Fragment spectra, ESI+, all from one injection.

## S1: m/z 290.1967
(85.029,0.199) [C4H5O2+] (97.065,0.168) [C6H9O+] (109.065,0.181) [C7H9O+] (111.044,0.183) [C6H7O2+] (127.076,0.278) [C7H11O2+] (169.086,1.000) (185.117,0.202) [C10H17O3+] (227.128,0.289) [C12H19O4+] (273.134,0.161) (290.196,0.172) [precursor]
Result: Best ion formula, uncertain: C14H28NO5+. Retention 73 s.

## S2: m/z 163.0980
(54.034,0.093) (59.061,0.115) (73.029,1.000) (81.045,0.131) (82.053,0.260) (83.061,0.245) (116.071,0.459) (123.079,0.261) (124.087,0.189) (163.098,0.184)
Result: The ion is C8H11N4+. Much of the strong signal is not assigned to this ion. Retention 487 s.

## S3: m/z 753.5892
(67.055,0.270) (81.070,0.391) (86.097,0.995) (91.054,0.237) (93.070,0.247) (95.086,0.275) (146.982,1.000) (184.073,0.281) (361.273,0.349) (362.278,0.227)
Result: Small ions: 95.086 C7H11+, 93.070 C7H9+, 91.054 C7H7+, 86.097 C5H12N+, 81.070 C6H9+, 67.055 C5H7+. Possible markers: 91.054 (benzyl or tropylium). Formula candidates: C41H83N2NaO6P+ 0.46. Retention 491 s.

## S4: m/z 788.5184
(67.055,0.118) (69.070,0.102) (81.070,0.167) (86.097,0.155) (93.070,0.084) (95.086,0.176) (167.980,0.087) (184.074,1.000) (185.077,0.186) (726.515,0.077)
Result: Small ions: 95.086 C7H11+, 93.070 C7H9+, 86.097 C5H12N+, 81.070 C6H9+, 69.070 C5H9+, 67.055 C5H7+. Retention 491 s.

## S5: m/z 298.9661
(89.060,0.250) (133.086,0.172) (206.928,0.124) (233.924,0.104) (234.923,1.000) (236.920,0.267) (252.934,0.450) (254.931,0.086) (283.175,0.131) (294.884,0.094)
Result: Likely inorganic or metal-containing ion. Retention 497 s.

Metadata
Species: Homo sapiens
Instrument: Q Exactive
Material: human milk
Keywords: Human milk, Breastmilk
Accession: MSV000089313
